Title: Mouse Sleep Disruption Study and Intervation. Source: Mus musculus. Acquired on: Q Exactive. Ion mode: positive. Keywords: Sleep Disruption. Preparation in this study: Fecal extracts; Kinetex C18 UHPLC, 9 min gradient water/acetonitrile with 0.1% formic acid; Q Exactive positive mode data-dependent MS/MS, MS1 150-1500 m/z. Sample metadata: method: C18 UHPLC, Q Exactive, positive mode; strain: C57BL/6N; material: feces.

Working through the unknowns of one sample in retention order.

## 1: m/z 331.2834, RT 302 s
s [above 30% of base peak] at m/z 55.0547 [C4H7+], 67.0545 [C5H7+], 69.0702 [C5H9+], 81.0700 [C6H9+], 83.0856 [C6H11+], 91.0542 [C7H7+], 95.0854 [C7H11+], 97.1011 [C7H13+], 107.0854 [C8H11+], 109.1011 [C8H13+], 111.1167 [C8H15+], 121.1011 [C9H13+], 123.1167 [C9H15+], 135.1166 [C10H15+], 149.0596, 149.1325 [C11H17+], 245.2260 [C18H29+], 263.2365 [C18H31O+].
m [5-30%] at m/z 57.0704 [C4H9+], 71.0858 [C5H11+], 93.0698 [C7H9+], 119.0853 [C9H11+], 133.1011 [C10H13+], 147.1168 [C11H15+], 161.1325 [C12H17+], 163.1479 [C12H19+], 175.1478 [C13H19+], 281.2462 [C18H33O2+].
Best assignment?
[M+H]+ of C19H38O4; a weak lead is methyl 10,18-dihydroxyoctadecanoate, COC(=O)CCCCCCCCC(O)CCCCCCCCO or something close to it. Likely class: Fatty Acyls.
Structure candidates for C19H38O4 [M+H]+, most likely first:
  methyl 9,18-dihydroxyoctadecanoate, COC(=O)CCCCCCCC(O)CCCCCCCCCO (0.18)
  methyl 10,18-dihydroxyoctadecanoate, COC(=O)CCCCCCCCC(O)CCCCCCCCO (0.16)
  methyl 9,10-dihydroxyoctadecanoate, CCCCCCCCC(O)C(O)CCCCCCCC(=O)OC (0.04)
  other (0.62)

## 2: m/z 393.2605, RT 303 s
s [above 30% of base peak] at m/z 115.0365 [C3H8NaO3+], 393.2609 [C21H38NaO5+ (precursor)].
m [5-30%] at m/z 71.0858 [C5H11+], 81.0698 [C6H9+], 95.0855 [C7H11+], 114.0909, 121.1012 [C9H13+], 131.1177, 149.0232, 150.0268, 301.2124 [C18H30NaO2+].
w [below 5%] at m/z 57.0703 [C4H9+], 67.0544 [C5H7+], 69.0702 [C5H9+], 79.0545 [C6H7+], 93.0697 [C7H9+], 107.0855 [C8H11+], 109.1011 [C8H13+], 116.0705, 119.0854 [C9H11+], 123.1165 [C9H15+], 133.1008 [C10H13+], 135.1167 [C10H15+], 147.1162 [C11H15+], 149.1329 [C11H17+], 159.1170 [C12H15+], 163.1477 [C12H19+], 177.1634 [C13H21+].
Annotation?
C21H38NaO5+; most likely C21H38O5 as [M+Na]+. No structure assigned.

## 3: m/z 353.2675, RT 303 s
s [above 30% of base peak] at m/z 353.2661 [C21H37O4+ (precursor)].
m [5-30%] at m/z 67.0545 [C5H7+], 74.0602, 81.0700 [C6H9+], 93.0699 [C7H9+], 95.0856 [C7H11+], 103.0752 [C5H11O2+], 107.0856 [C8H11+], 109.1010 [C8H13+], 121.1011 [C9H13+], 135.1168 [C10H15+], 165.0908 [C10H13O2+], 261.2203 [C18H29O+].
w [below 5%] at m/z 69.0703 [C5H9+], 71.0857 [C5H11+], 79.0543 [C6H7+], 83.0854 [C6H11+], 97.1012 [C7H13+], 123.1167 [C9H15+], 125.0958 [C8H13O+], 131.0854 [C10H11+], 133.1009 [C10H13+], 145.1010 [C11H13+], 147.1165 [C11H15+], 149.1320 [C11H17+], 159.1165 [C12H15+], 243.2097 [C18H27+], 334.2372.
What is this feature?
Ion formula C21H37O4+; adduct and structure open.

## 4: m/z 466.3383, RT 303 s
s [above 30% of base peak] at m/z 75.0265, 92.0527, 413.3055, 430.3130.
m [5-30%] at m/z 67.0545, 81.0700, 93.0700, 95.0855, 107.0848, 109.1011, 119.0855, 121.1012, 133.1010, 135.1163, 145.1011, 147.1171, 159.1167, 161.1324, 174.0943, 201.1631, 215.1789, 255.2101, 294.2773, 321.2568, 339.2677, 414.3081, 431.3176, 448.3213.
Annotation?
Small ions: 161.1324 C12H17+, 159.1167 C12H15+, 147.1171 C11H15+, 145.1011 C11H13+, 135.1163 C10H15+, 133.1010 C10H13+, 121.1012 C9H13+, 119.0855 C9H11+, 109.1011 C8H13+, 107.0848 C8H11+, 95.0855 C7H11+, 93.0700 C7H9+, 81.0700 C6H9+, 67.0545 C5H7+. No formula scored well. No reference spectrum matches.

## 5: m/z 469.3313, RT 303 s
s [above 30% of base peak] at m/z 469.3291 [C30H45O4+ (precursor)].
m [5-30%] at m/z 81.0699 [C6H9+], 93.0698 [C7H9+], 95.0854 [C7H11+], 98.9841, 104.1070, 107.0853 [C8H11+], 109.1010 [C8H13+], 119.0853 [C9H11+], 121.1010 [C9H13+], 133.1010 [C10H13+], 135.1164 [C10H15+], 155.0100, 161.1323 [C12H17+], 163.1479 [C12H19+], 173.1323 [C13H17+], 175.1478 [C13H19+], 187.1479 [C14H19+], 191.1791 [C14H23+], 203.1788 [C15H23+], 219.1378 [C14H19O2+], 233.1535 [C15H21O2+].
w [below 5%] at m/z 147.1168 [C11H15+], 149.1326 [C11H17+], 159.1166 [C12H15+], 173.0208, 189.1637 [C14H21+], 215.1787 [C16H23+].
Annotation?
Ion formula C30H45O4+; adduct and structure open. A better scan would help confirm this.

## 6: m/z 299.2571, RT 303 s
s [above 30% of base peak] at m/z 57.0703 [C4H9+], 69.0701 [C5H9+], 71.0857 [C5H11+], 81.0699 [C6H9+], 83.0856 [C6H11+], 95.0854 [C7H11+], 97.1012 [C7H13+], 109.1011 [C8H13+], 282.2782.
m [5-30%] at m/z 55.0547 [C4H7+], 67.0546 [C5H7+], 85.1011 [C6H13+], 104.1068, 107.0853 [C8H11+], 111.1165 [C8H15+], 121.1011 [C9H13+], 123.1169 [C9H15+], 133.1008 [C10H13+], 137.1322 [C10H17+], 141.1273 [C9H17O+], 147.1169 [C11H15+], 155.1426 [C10H19O+], 184.0727, 245.2254 [C18H29+], 263.2370 [C18H31O+], 280.1477, 283.2812, 299.2571 [C18H35O3+ (precursor)].
Best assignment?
C18H35O3+; most likely C18H34O3 as [M+H]+. No structure assigned.
Structure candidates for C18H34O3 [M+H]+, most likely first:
  9-Oxooctadecanoic acid, CCCCCCCCCC(=O)CCCCCCCC(=O)O (0.46)
  10-Oxooctadecanoic acid, CCCCCCCCC(=O)CCCCCCCCC(=O)O (0.05)
  FA 18:1+1O, CCCCCCCCC1OC1CCCCCCCC(=O)O (0.04)
  other (0.45)

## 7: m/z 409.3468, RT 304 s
s [above 30% of base peak] at m/z 81.0700 [C6H9+], 95.0855 [C7H11+], 109.1011 [C8H13+], 112.9997, 121.1009 [C9H13+], 149.0961 [C10H13O+], 169.0260, 409.3457 [C29H45O+ (precursor)].
m [5-30%] at m/z 69.0701 [C5H9+], 83.0857 [C6H11+], 93.0698 [C7H9+], 97.1011 [C7H13+], 105.0699 [C8H9+], 107.0854 [C8H11+], 119.0854 [C9H11+], 123.1166 [C9H15+], 133.1011 [C10H13+], 135.1167 [C10H15+], 145.1010 [C11H13+], 147.1167 [C11H15+], 149.1324 [C11H17+], 159.1167 [C12H15+], 161.1326 [C12H17+], 175.1478 [C13H19+], 177.1637 [C13H21+], 189.1640 [C14H21+], 191.1792 [C14H23+], 201.1635 [C15H21+].
Best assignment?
Ion formula C29H45O+; adduct and structure open. A better scan would help confirm this.

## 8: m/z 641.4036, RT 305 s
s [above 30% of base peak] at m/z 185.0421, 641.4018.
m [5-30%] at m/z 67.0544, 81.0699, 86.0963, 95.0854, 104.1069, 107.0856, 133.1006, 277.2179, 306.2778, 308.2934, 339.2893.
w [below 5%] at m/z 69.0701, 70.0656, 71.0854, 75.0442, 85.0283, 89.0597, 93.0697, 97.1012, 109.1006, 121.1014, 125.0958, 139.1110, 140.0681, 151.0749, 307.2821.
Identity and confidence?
Small ions: 133.1006 C10H13+, 121.1014 C9H13+, 109.1006 C8H13+, 107.0856 C8H11+, 104.1069 C5H14NO+, 97.1012 C7H13+, 95.0854 C7H11+, 93.0697 C7H9+, 89.0597 C4H9O2+, 86.0963 C5H12N+, 85.0283 C4H5O2+, 81.0699 C6H9+, 75.0442 C3H7O2+, 71.0854 C5H11+, 70.0656 C4H8N+, 69.0701 C5H9+, 67.0544 C5H7+. No formula scored well. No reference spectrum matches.

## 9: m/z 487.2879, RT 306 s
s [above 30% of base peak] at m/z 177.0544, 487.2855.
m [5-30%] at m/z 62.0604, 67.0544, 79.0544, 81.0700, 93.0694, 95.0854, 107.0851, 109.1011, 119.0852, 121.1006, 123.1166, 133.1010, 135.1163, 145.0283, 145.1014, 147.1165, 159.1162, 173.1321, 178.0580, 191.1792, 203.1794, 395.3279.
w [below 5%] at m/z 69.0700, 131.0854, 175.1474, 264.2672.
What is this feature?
Small ions: 173.1321 C13H17+, 159.1162 C12H15+, 147.1165 C11H15+, 145.1014 C11H13+, 135.1163 C10H15+, 133.1010 C10H13+, 123.1166 C9H15+, 121.1006 C9H13+, 119.0852 C9H11+, 109.1011 C8H13+, 107.0851 C8H11+, 95.0854 C7H11+, 93.0694 C7H9+, 81.0700 C6H9+, 79.0544 C6H7+, 67.0544 C5H7+, 62.0604 C2H8NO+. No formula scored well. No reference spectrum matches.

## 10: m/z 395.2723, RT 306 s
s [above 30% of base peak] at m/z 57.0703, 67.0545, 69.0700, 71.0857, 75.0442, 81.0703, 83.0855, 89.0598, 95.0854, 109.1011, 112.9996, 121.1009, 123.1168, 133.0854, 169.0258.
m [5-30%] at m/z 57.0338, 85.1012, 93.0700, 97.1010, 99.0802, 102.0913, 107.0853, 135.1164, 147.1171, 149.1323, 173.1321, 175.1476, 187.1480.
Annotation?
Small ions: 173.1321 C13H17+, 149.1323 C11H17+, 147.1171 C11H15+, 135.1164 C10H15+, 123.1168 C9H15+, 121.1009 C9H13+, 109.1011 C8H13+, 107.0853 C8H11+, 97.1010 C7H13+, 95.0854 C7H11+, 93.0700 C7H9+, 89.0598 C4H9O2+, 85.1012 C6H13+, 83.0855 C6H11+, 81.0703 C6H9+, 75.0442 C3H7O2+, 71.0857 C5H11+, 69.0700 C5H9+, 67.0545 C5H7+, 57.0703 C4H9+, 57.0338 C3H5O+. No formula scored well. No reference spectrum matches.

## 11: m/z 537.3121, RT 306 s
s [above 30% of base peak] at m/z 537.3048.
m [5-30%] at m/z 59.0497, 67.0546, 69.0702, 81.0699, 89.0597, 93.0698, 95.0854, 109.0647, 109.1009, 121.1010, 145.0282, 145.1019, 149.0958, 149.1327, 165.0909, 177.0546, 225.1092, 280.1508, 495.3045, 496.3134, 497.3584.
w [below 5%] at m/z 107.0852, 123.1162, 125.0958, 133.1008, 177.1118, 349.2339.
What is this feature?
Small ions: 149.1327 C11H17+, 145.1019 C11H13+, 133.1008 C10H13+, 123.1162 C9H15+, 121.1010 C9H13+, 109.1009 C8H13+, 107.0852 C8H11+, 95.0854 C7H11+, 93.0698 C7H9+, 89.0597 C4H9O2+, 81.0699 C6H9+, 69.0702 C5H9+, 67.0546 C5H7+, 59.0497 C3H7O+. No formula scored well. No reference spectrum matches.

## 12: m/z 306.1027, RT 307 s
s [above 30% of base peak] at m/z 164.1182 [C9H14N3+], 306.1026 [C11H21N3O3PS+ (precursor)].
m [5-30%] at m/z 58.0656 [C3H8N+], 91.0542 [C7H7+], 92.0575, 95.0603 [C5H7N2+], 108.0555 [C5H6N3+], 136.0868 [C7H10N3+], 213.2407, 278.0718 [C9H17N3O3PS+].
w [below 5%] at m/z 69.0702 [C5H9+], 81.0700 [C6H9+], 90.9767, 93.0698 [C7H9+], 95.0856 [C7H11+], 105.0698 [C8H9+], 107.0855 [C8H11+], 109.1011 [C8H13+], 119.0857 [C9H11+], 121.1010 [C9H13+], 133.1009 [C10H13+], 142.9927 [C2H8O3PS+], 159.1169, 165.1215, 207.0893 [C7H16N2O3P+], 212.2366, 274.0778, 275.1996.
Identity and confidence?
Tentatively CCN(CC)c1nc(C)cc(OP(=S)(OC)OC)n1 (C11H20N3O3PS, [M+H]+).
Structure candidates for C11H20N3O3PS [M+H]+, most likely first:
  CCN(CC)c1nc(C)cc(OP(=S)(OC)OC)n1 (0.70)
  other (0.30)

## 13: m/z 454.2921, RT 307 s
s [above 30% of base peak] at m/z 282.2785 [C18H36NO+].
m [5-30%] at m/z 95.0855 [C7H11+], 283.2818, 313.2726 [C19H37O3+].
w [below 5%] at m/z 62.0604 [C2H8NO+], 111.0803 [C7H11O+], 123.0803 [C8H11O+].
Annotation?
Probably LPE 16:0, C21H44NO7P, as [M+H]+.

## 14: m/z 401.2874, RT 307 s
s [above 30% of base peak] at m/z 115.0365 [C3H8NaO3+], 401.2870 [C20H42NaO6+ (precursor)].
m [5-30%] at m/z 95.0855 [C7H11+], 109.1011 [C8H13+], 297.2980.
w [below 5%] at m/z 57.0703 [C4H9+], 71.0858 [C5H11+], 74.0967, 81.0699 [C6H9+], 93.0697 [C7H9+], 107.0853 [C8H11+], 119.0852 [C9H11+], 121.1011 [C9H13+], 123.1168 [C9H15+], 131.0854 [C10H11+], 135.1167 [C10H15+], 147.1161 [C11H15+], 161.1328 [C12H17+], 309.2390 [C17H34NaO3+].
What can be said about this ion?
Ion formula probably C20H42NaO6+. A better scan would help confirm this.

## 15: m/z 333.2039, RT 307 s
s [above 30% of base peak] at m/z 333.2032 [C18H30NaO4+ (precursor)].
m [5-30%] at m/z 58.0655, 81.0700 [C6H9+], 91.0542 [C7H7+], 95.0854 [C7H11+], 149.0597 [C9H9O2+], 240.2687, 279.2314.
w [below 5%] at m/z 57.0703 [C4H9+], 67.0546 [C5H7+], 69.0702 [C5H9+], 83.0855 [C6H11+], 92.0577, 93.0697 [C7H9+], 96.0887, 97.1008 [C7H13+], 107.0853 [C8H11+], 109.1010 [C8H13+], 119.0855 [C9H11+], 121.1011 [C9H13+], 123.0440 [C7H7O2+], 123.1166 [C9H15+], 131.0854 [C10H11+], 133.1012 [C10H13+], 150.0632, 241.2722, 261.2215, 280.2342.
What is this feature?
Ion formula probably C18H30NaO4+.

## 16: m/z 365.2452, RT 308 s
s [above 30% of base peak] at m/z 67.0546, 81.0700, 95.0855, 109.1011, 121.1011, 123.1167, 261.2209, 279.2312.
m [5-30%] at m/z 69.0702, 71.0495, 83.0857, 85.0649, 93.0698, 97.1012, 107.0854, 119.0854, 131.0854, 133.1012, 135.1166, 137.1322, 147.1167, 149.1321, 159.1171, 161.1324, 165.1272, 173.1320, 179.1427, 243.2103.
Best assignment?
Small ions: 173.1320 C13H17+, 161.1324 C12H17+, 159.1171 C12H15+, 149.1321 C11H17+, 147.1167 C11H15+, 137.1322 C10H17+, 135.1166 C10H15+, 133.1012 C10H13+, 131.0854 C10H11+, 123.1167 C9H15+, 121.1011 C9H13+, 119.0854 C9H11+, 109.1011 C8H13+, 107.0854 C8H11+, 97.1012 C7H13+, 95.0855 C7H11+, 93.0698 C7H9+, 83.0857 C6H11+, 81.0700 C6H9+, 71.0495 C4H7O+, 69.0702 C5H9+, 67.0546 C5H7+. Tentative formulas, best first: C25H33O2+ 0.32; C18H38O5P+ 0.13. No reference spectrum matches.

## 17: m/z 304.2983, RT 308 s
s [above 30% of base peak] at m/z 91.0542 [C7H7+], 304.2990 [C21H38N+ (precursor)].
m [5-30%] at m/z 58.0656 [C3H8N+], 212.2371 [C14H30N+].
w [below 5%] at m/z 92.0574, 213.2404.
What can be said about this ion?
Likely Benzododecinium, CCCCCCCCCCCC[N+](C)(C)Cc1ccccc1 or a close isomer (C21H38N, [M]+). Likely class: Benzene and substituted derivatives.
Structure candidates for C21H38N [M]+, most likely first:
  Benzododecinium, CCCCCCCCCCCC[N+](C)(C)Cc1ccccc1 (0.82)
  other (0.18)

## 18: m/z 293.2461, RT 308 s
s [above 30% of base peak] at m/z 67.0545 [C5H7+], 81.0700 [C6H9+], 95.0854 [C7H11+], 109.1011 [C8H13+].
m [5-30%] at m/z 55.0547 [C4H7+], 69.0701 [C5H9+], 79.0543 [C6H7+], 83.0855 [C6H11+], 91.0542 [C7H7+], 93.0698 [C7H9+], 96.0887, 97.1011 [C7H13+], 105.0697 [C8H9+], 107.0854 [C8H11+], 119.0854 [C9H11+], 121.1010 [C9H13+], 123.1166 [C9H15+], 133.1010 [C10H13+], 135.1166 [C10H15+], 137.1323 [C10H17+], 147.1166 [C11H15+], 149.1323 [C11H17+], 161.1324 [C12H17+], 165.1273 [C11H17O+], 179.1430 [C12H19O+], 243.2104 [C18H27+], 261.2207 [C18H29O+], 293.2472 [C19H33O2+ (precursor)].
Identity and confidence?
A weak lead: FA 18:3 methyl ester, C19H32O2, [M+H]+.

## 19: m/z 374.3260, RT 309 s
s [above 30% of base peak] at m/z 67.0545 [C5H7+], 69.0701 [C5H9+], 81.0701 [C6H9+], 95.0854 [C7H11+], 109.1011 [C8H13+], 121.1010 [C9H13+], 123.1167 [C9H15+], 261.2208 [C18H29O+], 279.2314 [C18H31O2+], 297.2412 [C18H33O3+].
m [5-30%] at m/z 83.0856 [C6H11+], 93.0699 [C7H9+], 97.1011 [C7H13+], 107.0852 [C8H11+], 133.1010 [C10H13+], 135.1167 [C10H15+], 145.1007 [C11H13+], 147.1166 [C11H15+], 149.0962 [C10H13O+], 149.1326 [C11H17+], 155.1063 [C9H15O2+], 159.1169 [C12H15+], 161.1325 [C12H17+], 173.1169 [C9H17O3+], 173.1308, 243.2107 [C18H27+], 280.2344, 321.2422.
Annotation?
C21H44NO4+; most likely C21H40O4 as [M+NH4]+. No structure assigned.

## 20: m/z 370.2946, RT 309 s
s [above 30% of base peak] at m/z 370.2950 [C21H40NO4+ (precursor)].
m [5-30%] at m/z 60.0448 [C2H6NO+], 67.0545 [C5H7+], 81.0700 [C6H9+], 95.0854 [C7H11+], 109.1011 [C8H13+], 121.1011 [C9H13+], 123.1167 [C9H15+], 135.1166 [C10H15+], 149.0961 [C10H13O+], 158.1540 [C9H20NO+], 296.2573 [C18H34NO2+], 328.2839 [C19H38NO3+].
w [below 5%] at m/z 69.0701 [C5H9+], 83.0856 [C6H11+], 93.0699 [C7H9+], 97.1011 [C7H13+], 107.0855 [C8H11+], 119.0854 [C9H11+], 133.1010 [C10H13+], 147.1166 [C11H15+], 149.1325 [C11H17+], 154.1225 [C9H16NO+], 161.1325 [C12H17+], 235.1691, 261.2209 [C18H29O+], 279.2307 [C18H31O2+], 329.2874.
Annotation?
Ion formula probably C21H40NO4+.
